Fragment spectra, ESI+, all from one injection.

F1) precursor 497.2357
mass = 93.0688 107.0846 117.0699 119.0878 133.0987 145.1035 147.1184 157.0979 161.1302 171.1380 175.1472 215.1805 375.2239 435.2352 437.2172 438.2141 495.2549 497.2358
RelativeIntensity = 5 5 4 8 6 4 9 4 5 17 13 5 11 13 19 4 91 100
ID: Best ion formula, uncertain: C23H38NaO10+. It comes off at 3.6 min.

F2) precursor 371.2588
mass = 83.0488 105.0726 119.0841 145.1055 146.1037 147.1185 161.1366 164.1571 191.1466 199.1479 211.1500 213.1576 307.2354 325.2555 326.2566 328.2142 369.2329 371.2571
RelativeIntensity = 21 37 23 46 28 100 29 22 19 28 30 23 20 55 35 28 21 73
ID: Best ion formula, uncertain: C24H35O3+. Some main peaks are unassigned, so the spectrum may be mixed. It comes off at 3.6 min.

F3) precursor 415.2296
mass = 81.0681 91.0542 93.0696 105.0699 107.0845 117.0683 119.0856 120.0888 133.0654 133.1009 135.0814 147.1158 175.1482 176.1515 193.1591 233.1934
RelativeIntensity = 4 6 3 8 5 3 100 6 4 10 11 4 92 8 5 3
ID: By mass alone: 133.1009 C10H13+, 119.0856 C9H11+, 107.0845 C8H11+, 105.0699 C8H9+, 91.0542 C7H7+. Formula: undetermined. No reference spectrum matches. It comes off at 3.7 min.

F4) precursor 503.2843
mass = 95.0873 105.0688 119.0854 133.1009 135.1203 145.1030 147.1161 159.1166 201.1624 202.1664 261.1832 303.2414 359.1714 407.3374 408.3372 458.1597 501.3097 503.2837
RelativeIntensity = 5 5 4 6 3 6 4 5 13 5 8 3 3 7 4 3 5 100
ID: By mass alone: 159.1166 C12H15+, 147.1161 C11H15+, 133.1009 C10H13+, 119.0854 C9H11+. Formula: undetermined. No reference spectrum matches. It comes off at 3.7 min.

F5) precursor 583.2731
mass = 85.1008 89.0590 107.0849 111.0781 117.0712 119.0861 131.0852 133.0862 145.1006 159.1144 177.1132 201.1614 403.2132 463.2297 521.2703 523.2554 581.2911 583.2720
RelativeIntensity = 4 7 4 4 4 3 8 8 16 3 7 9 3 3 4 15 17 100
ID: Best ion formula, uncertain: C27H44NaO12+. This scan alone may not settle the call. Confidence 0.75. It comes off at 3.8 min.
Peak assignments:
- 583.2720: precursor
- 523.2554: C27H39O10+ loss of H5NaO2
- 521.2703: C26H42NaO9+ loss of CH2O3
- 145.1006: C11H13+
- 133.0862: C6H13O3+
- 131.0852: C10H11+
- 119.0861: C9H11+
- 111.0781: C5H12NaO+
- 107.0849: C8H11+
- 89.0590: C4H9O2+
- 85.1008: C6H13+

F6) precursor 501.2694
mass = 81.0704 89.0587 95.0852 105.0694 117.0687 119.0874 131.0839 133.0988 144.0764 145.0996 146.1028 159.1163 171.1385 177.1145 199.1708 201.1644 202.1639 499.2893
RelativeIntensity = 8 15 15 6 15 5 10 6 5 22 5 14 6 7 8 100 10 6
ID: Best ion formula, uncertain: C25H41O10+. This scan alone may not settle the call. Confidence 0.70. It comes off at 3.8 min.
Peak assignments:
- 201.1644: C15H21+
- 171.1385: C10H19O2+
- 159.1163: C12H15+
- 105.0694: C8H9+
- 95.0852: C7H11+
- 89.0587: C4H9O2+
- 81.0704: C6H9+

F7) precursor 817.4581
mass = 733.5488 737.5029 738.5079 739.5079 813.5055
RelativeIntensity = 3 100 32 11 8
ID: C36H74NaO16S+; most likely C36H74O16S as [M+Na]+. No structure assigned. This ion alone may not settle the call. Confidence 0.78. It comes off at 3.8 min.
Peak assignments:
- 737.5029: C36H74NaO13+ loss of SO3

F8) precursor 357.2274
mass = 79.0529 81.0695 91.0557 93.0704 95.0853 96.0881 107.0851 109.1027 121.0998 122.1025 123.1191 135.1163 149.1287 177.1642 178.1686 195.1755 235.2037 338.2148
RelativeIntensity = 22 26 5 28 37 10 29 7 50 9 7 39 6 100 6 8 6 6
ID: The ion is C19H33O6+. This scan alone may not settle the call. Confidence 0.97. It comes off at 4.0 min.
Structure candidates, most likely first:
- 0.30 CC1=C(CCC(C)OC2OC(CO)C(O)C(O)C2O)C(C)(C)CC(O)C1 as [M+H-H2O]+
- 0.05 Tsangane L 3-glucoside, CC1=C(CCC(C)O)C(C)(C)CC(OC2OC(CO)C(O)C(O)C2O)C1 as [M+H-H2O]+
- 0.04 5,7-Megastigmadien-9-ol glucoside, CC1=C(C=CC(C)OC2OC(CO)C(O)C(O)C2O)C(C)(C)CCC1 as [M+H]+
- 0.61 not listed
Peak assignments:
- 177.1642: C13H21+ loss of C6H12O6
- 135.1163: C10H15+
- 107.0851: C8H11+
- 95.0853: C7H11+
- 93.0704: C7H9+
- 81.0695: C6H9+

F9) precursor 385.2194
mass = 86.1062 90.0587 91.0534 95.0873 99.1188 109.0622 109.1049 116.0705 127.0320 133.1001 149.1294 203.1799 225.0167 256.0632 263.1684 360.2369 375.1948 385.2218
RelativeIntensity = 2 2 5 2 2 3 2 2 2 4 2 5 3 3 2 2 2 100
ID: By mass alone: 116.0705 C5H10NO2+, 91.0534 C7H7+. Commonly read as 91.0534 (benzyl or tropylium), though other structures fit. Formula: undetermined. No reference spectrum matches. It comes off at 4.0 min.

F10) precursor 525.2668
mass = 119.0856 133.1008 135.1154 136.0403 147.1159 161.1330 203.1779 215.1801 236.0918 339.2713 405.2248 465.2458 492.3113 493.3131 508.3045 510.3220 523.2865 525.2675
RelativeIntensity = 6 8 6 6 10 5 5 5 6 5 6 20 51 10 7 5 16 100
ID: Neutral losses: C2H4O2 to 465.2458. By mass alone: 161.1330 C12H17+, 147.1159 C11H15+, 133.1008 C10H13+, 119.0856 C9H11+. Formula: undetermined. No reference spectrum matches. It comes off at 4.1 min.

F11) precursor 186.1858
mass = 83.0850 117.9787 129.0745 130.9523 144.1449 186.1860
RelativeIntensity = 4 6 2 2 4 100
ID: Best ion formula, uncertain: C11H24NO+. It comes off at 4.1 min.

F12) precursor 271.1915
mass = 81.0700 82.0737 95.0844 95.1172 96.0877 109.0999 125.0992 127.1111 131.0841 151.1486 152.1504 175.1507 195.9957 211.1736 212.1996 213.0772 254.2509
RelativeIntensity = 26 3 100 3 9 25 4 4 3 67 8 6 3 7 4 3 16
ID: Best ion formula, uncertain: C15H27O4+. This scan alone may not settle the call. Confidence 0.86. It comes off at 4.1 min.
Peak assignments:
- 151.1486: C11H19+ loss of C4H8O4
- 95.0844: C7H11+ loss of C8H16O4
- 81.0700: C6H9+ loss of C9H18O4

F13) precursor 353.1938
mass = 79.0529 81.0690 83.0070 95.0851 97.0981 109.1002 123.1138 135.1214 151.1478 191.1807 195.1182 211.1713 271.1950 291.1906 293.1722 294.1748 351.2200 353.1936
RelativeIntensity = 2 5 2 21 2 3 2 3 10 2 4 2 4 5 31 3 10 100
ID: Best ion formula, uncertain: C17H30NaO6+. This scan alone may not settle the call. Confidence 0.69. It comes off at 4.1 min.
Peak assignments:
- 353.1936: precursor
- 293.1722: C15H26NaO4+ loss of C2H4O2
- 151.1478: C11H19+
- 109.1002: C8H13+
- 95.0851: C7H11+
- 81.0690: C6H9+

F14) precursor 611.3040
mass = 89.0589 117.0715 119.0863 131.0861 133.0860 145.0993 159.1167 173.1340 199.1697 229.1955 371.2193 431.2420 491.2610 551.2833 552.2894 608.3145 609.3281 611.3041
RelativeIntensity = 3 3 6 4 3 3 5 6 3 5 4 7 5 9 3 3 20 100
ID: Neutral losses: C2H4O2 to 551.2833. By mass alone: 159.1167 C12H15+, 133.0860 C6H13O3+, 131.0861 C10H11+, 89.0589 C4H9O2+. Commonly read as 133.0860 (polyethylene glycol unit), 89.0589 (polyethylene glycol unit), though other structures fit. Formula: undetermined. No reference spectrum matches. It comes off at 4.1 min.

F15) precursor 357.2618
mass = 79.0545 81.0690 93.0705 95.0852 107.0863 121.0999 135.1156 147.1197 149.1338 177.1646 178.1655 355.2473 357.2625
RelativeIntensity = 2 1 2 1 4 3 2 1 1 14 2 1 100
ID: Best ion formula, uncertain: C18H38NaO5+. This ion alone may not settle the call. It comes off at 4.2 min.

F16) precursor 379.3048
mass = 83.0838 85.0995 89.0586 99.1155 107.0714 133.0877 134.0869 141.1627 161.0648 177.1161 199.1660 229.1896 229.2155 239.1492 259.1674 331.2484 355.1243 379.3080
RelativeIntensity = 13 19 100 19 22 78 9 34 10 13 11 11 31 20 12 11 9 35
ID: Best ion formula, uncertain: C20H43O6+. It comes off at 4.2 min.

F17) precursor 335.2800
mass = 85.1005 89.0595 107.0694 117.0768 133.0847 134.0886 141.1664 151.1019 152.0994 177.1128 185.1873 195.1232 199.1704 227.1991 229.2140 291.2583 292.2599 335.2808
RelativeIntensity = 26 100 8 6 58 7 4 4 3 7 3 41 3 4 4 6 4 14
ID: C18H39O5+; most likely C18H38O5 as [M+H]+. No structure assigned. Class: Organooxygen compounds. This scan alone may not settle the call. Confidence 0.80. It comes off at 4.2 min.
Structure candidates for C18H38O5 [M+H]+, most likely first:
- 0.16 2-[2-[2-(2-decoxyethoxy)ethoxy]ethoxy]ethanol, CCCCCCCCCCOCCOCCOCCOCCO
- 0.03 2-[2-[2-[2-(3-methylnonoxy)ethoxy]ethoxy]ethoxy]ethanol, CCCCCCC(C)CCOCCOCCOCCOCCO
- 0.81 not listed
Peak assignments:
- 335.2808: precursor
- 195.1232: C8H19O5+ loss of C10H20
- 107.0694: C4H11O3+
- 85.1005: C6H13+

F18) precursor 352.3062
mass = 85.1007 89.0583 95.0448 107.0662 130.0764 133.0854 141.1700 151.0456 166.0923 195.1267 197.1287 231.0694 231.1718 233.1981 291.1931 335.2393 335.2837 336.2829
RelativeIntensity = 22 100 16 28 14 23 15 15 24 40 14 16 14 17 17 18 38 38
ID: C18H42NO5+; most likely C18H38O5 as [M+NH4]+. No structure assigned. It comes off at 4.2 min.

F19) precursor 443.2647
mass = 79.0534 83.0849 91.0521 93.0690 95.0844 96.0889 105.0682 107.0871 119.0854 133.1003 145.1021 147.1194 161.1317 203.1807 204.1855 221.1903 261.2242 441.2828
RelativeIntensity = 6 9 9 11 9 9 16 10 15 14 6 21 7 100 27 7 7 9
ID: Best ion formula, uncertain: C23H39O8+. This scan alone may not settle the call. It comes off at 4.2 min.

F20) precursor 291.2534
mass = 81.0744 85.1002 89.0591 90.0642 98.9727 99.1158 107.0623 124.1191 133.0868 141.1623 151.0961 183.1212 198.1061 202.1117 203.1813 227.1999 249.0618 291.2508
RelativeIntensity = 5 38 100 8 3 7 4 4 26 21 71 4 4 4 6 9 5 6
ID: C16H35O4+; most likely C16H34O4 as [M+H]+. No structure assigned. Class: Organooxygen compounds. This scan alone may not settle the call. Confidence 0.91. It comes off at 4.3 min.
Structure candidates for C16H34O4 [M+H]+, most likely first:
- 0.44 2-[2-(2-decoxyethoxy)ethoxy]ethanol, CCCCCCCCCCOCCOCCOCCO
- 0.13 2-[2-(2-decan-2-yloxyethoxy)ethoxy]ethanol, CCCCCCCCC(C)OCCOCCOCCO
- 0.04 2-[2-(2-decan-3-yloxyethoxy)ethoxy]ethanol, CCCCCCCC(CC)OCCOCCOCCO
- 0.39 not listed
Peak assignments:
- 291.2508: precursor
- 227.1999: C14H27O2+ loss of C2H8O2
- 151.0961: C6H15O4+ loss of C10H20
- 99.1158: C7H15+ loss of C9H20O4
- 85.1002: C6H13+

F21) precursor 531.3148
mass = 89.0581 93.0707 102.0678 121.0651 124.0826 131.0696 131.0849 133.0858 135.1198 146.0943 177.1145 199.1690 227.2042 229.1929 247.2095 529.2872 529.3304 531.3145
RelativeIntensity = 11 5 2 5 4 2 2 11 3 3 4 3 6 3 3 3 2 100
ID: By mass alone: 133.0858 C6H13O3+, 131.0849 C10H11+, 121.0651 C8H9O+. Commonly read as 133.0858 (polyethylene glycol unit), though other structures fit. Formula: undetermined. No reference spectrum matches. It comes off at 4.3 min.

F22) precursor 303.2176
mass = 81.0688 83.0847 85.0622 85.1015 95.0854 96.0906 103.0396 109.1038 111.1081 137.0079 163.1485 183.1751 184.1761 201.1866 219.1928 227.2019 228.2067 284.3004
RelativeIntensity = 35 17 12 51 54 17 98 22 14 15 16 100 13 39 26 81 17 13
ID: By mass alone: 103.0396 C4H7O3+, 95.0854 C7H11+, 85.1015 C6H13+, 83.0847 C6H11+. Formula: undetermined. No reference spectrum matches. It comes off at 4.8 min.

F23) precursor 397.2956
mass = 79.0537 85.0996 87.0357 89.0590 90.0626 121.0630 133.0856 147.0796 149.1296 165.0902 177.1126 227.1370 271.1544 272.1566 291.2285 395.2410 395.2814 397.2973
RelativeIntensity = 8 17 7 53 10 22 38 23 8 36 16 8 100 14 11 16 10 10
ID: C23H41O5+; most likely C23H40O5 as [M+H]+. No structure assigned. This scan alone may not settle the call. Confidence 0.73. It comes off at 4.9 min.
Peak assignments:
- 397.2973: precursor
- 271.1544: C14H23O5+ loss of C9H18
- 165.0902: C10H13O2+
- 147.0796: C10H11O+
- 79.0537: C6H7+

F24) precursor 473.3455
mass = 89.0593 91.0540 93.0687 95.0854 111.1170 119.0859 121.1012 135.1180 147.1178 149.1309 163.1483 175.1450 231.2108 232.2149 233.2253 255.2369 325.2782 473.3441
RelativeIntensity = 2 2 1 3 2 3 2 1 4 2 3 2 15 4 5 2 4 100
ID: C24H50NaO7+; most likely C24H50O7 as [M+Na]+. No structure assigned. Class: Organooxygen compounds. This ion alone may not settle the call. Confidence 0.85. It comes off at 4.9 min.
Peak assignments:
- 473.3441: precursor
- 233.2253: C17H29+
- 231.2108: C17H27+
- 163.1483: C12H19+
- 121.1012: C9H13+
- 119.0859: C9H11+
- 111.1170: C8H15+
- 95.0854: C7H11+
- 93.0687: C7H9+
- 91.0540: C7H7+

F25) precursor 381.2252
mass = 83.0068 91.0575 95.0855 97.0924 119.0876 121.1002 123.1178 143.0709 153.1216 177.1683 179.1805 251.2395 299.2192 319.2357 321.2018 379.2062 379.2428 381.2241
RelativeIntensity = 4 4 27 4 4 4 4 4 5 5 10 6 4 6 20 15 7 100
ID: Best ion formula, uncertain: C19H34NaO6+. It comes off at 4.9 min.

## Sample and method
Organism or sample type: Homo sapiens
Mass spectrometer: maXis
Study design: Stool or swab samples from American Gut Project participants were compared by dietary plant diversity: people eating more than 30 types of plants per week versus fewer than 10. Untargeted LC-MS data were processed with MZmine for feature-based molecular networking.
This injection: method: maXis QTOF LC-MS
Title: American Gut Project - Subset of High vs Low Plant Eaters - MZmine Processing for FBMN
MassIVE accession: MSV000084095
